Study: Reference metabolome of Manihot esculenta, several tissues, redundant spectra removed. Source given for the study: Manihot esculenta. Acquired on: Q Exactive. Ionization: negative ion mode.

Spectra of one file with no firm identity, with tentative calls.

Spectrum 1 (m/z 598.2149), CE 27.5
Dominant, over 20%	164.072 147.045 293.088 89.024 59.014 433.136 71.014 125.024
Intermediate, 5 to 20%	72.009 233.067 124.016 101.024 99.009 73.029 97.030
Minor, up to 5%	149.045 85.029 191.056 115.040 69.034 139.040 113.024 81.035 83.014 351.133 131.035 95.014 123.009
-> Candidate ion formulas, none certain: C27H36NO14-, score 0.68. If C27H36NO14-: fragments: 433.136 C18H25O12-, 293.088 C11H17O9-, 233.067 C9H13O7-, 191.056 C7H11O6-, 164.072 C9H10NO2-, 149.045 C5H9O5-, 147.045 C9H7O2-, 139.040 C7H7O3-, 125.024 C6H5O3-, 115.040 C5H7O3-, 101.024 C4H5O3-, 99.009 C4H3O3-, 97.030 C5H5O2-, 89.024 C3H5O3-, 85.029 C4H5O2-, 73.029 C3H5O2-, 72.009 C2H2NO2-, 71.014 C3H3O2-, 69.034 C4H5O-, 59.014 C2H3O2-.

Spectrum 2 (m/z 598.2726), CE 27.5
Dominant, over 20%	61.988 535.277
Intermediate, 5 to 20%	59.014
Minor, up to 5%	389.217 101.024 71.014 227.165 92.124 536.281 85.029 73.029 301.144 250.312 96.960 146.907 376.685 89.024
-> Candidate ion formulas, none certain: C25H44NO15-, score 0.61. If C25H44NO15-: fragment formulas: 389.217 C19H33O8-, 59.014 C2H3O2-.

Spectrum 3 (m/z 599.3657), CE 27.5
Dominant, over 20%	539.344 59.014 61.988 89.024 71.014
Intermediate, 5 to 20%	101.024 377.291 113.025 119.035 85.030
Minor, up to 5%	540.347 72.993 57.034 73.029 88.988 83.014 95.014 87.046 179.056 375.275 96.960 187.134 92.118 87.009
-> Candidate ion formulas, none certain: C29H51N4O9-, score 0.85. If C29H51N4O9-: assigned ions: 539.344 C27H47N4O7-, 119.035 C4H7O4-, 113.025 C5H5O3-, 101.024 C4H5O3-, 89.024 C3H5O3-, 85.030 C4H5O2-, 71.014 C3H3O2-, 59.014 C2H3O2-. Losses from the precursor: C2H4O2 to 539.344.

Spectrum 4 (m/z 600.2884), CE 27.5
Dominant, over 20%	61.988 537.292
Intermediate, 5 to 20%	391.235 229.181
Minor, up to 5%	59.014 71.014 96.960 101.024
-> Candidate ion formulas, none certain: C25H46NO15-, score 0.24.

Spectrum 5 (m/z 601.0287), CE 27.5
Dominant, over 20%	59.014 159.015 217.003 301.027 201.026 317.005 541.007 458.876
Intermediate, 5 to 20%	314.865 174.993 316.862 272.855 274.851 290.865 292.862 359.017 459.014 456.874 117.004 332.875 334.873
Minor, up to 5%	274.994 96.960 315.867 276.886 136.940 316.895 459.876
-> Losses from the precursor: C2H4O2 to 541.007. By mass alone: 59.014 C2H3O2-.

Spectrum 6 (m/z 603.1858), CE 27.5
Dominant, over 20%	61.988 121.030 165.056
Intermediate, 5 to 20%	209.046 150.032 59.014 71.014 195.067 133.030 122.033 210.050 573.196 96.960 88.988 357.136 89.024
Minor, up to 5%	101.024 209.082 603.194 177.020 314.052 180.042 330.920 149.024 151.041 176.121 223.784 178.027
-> By mass alone: 89.024 C3H5O3-, 71.014 C3H3O2-, 59.014 C2H3O2-.

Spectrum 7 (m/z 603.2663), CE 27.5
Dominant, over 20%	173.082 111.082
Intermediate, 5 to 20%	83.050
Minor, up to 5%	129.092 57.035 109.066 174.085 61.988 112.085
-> Candidate ion formulas, none certain: C28H43O14-, score 0.86; C29H39N4O10-, score 0.13. If C28H43O14-: peaks explained: 173.082 C8H13O4-, 129.092 C7H13O2-, 111.082 C7H11O-, 83.050 C5H7O-.

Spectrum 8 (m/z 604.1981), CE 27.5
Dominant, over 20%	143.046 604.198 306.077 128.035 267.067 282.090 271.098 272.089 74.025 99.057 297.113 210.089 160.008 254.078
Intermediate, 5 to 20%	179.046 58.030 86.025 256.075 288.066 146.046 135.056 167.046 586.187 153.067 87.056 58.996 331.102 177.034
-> Tentative composition C28H34N3O10S-.
Peak formulas, by exact mass: 604.198 precursor; 586.187 C28H32N3O9S- (H2O lost); 297.113 C18H17O4-; 282.090 C17H14O4-•; 272.089 C10H14N3O6-; 271.098 C16H15O4-; 267.067 C16H11O4-; 256.075 C10H14N3O3S-; 254.078 C10H12N3O5-; 210.089 C9H12N3O3-; 179.046 C8H7N2O3-; 167.046 C7H7N2O3-; 160.008 C5H6NO3S-; 153.067 C7H9N2O2-; 146.046 C5H8NO4-; 143.046 C5H7N2O3-; 135.056 C7H7N2O-; 128.035 C5H6NO3-; 99.057 C4H7N2O-; 87.056 C3H7N2O-; 86.025 C3H4NO2-; 74.025 C2H4NO2-; 58.996 C2H3S-; 58.030 C2H4NO-

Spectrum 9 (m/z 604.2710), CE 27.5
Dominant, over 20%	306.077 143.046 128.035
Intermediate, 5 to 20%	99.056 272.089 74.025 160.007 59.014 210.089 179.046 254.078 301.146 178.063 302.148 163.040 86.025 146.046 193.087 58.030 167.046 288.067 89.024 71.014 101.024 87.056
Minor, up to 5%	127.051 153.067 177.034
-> By mass alone: 143.046 C5H7N2O3-, 128.035 C5H6NO3-, 101.024 C4H5O3-, 99.056 C4H7N2O-, 89.024 C3H5O3-, 87.056 C3H7N2O-, 86.025 C3H4NO2-, 74.025 C2H4NO2-, 71.014 C3H3O2-, 59.014 C2H3O2-, 58.030 C2H4NO-.

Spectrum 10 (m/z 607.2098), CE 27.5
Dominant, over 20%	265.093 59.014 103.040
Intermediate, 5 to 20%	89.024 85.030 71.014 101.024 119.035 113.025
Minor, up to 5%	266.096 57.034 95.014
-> Candidate ion formulas, none certain: C23H35N4O15-, score 0.25. By mass alone: 119.035 C4H7O4-, 113.025 C5H5O3-, 103.040 C4H7O3-, 101.024 C4H5O3-, 89.024 C3H5O3-, 85.030 C4H5O2-, 71.014 C3H3O2-, 59.014 C2H3O2-.

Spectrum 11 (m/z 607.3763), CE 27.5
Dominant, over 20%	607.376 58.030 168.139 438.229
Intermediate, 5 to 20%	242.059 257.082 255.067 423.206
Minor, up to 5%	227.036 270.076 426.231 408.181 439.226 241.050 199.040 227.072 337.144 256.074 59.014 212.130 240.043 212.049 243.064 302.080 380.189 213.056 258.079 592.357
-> By mass alone: 168.139 C10H18NO-, 58.030 C2H4NO-.

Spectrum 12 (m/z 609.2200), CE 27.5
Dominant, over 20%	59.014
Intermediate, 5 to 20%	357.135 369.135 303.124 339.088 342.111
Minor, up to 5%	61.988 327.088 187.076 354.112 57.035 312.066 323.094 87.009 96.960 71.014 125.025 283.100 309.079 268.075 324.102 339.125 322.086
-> Candidate ion formulas, none certain: C30H33N4O10-, score 0.14. By mass alone: 59.014 C2H3O2-.

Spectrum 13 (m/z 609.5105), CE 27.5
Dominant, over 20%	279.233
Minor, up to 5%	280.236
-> Tentative composition C37H69O6-.
Peak formulas, by exact mass: 279.233 C18H31O2-

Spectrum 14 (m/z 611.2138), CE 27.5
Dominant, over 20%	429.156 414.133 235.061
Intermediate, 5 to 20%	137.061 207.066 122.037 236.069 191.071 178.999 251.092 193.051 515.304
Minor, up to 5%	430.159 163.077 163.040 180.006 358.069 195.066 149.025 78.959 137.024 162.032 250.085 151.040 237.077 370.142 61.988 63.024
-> Tentative composition C32H35O12-.
Peak formulas, by exact mass: 429.156 C23H25O8-; 414.133 C22H22O8-•; 251.092 C13H15O5-; 236.069 C12H12O5-•; 235.061 C12H11O5-; 207.066 C11H11O4-; 193.051 C10H9O4-; 191.071 C11H11O3-; 163.077 C10H11O2-; 163.040 C9H7O3-; 137.061 C8H9O2-; 122.037 C7H6O2-•

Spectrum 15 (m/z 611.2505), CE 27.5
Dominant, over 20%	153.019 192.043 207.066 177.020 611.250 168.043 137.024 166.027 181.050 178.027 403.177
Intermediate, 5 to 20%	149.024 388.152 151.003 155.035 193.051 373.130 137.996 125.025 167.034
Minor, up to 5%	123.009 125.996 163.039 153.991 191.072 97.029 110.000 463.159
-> Candidate ion formulas, none certain: C33H39O11-, score 0.51. The first would be C33H40O11 as [M-H]-. If C33H39O11-: fragment formulas: 403.177 C22H27O7-, 373.130 C20H21O7-, 207.066 C11H11O4-, 193.051 C10H9O4-, 191.072 C11H11O3-, 181.050 C9H9O4-, 177.020 C9H5O4-, 167.034 C8H7O4-, 163.039 C9H7O3-, 155.035 C7H7O4-, 153.019 C7H5O4-, 149.024 C8H5O3-, 137.024 C7H5O3-, 125.025 C6H5O3-, 97.029 C5H5O2-.
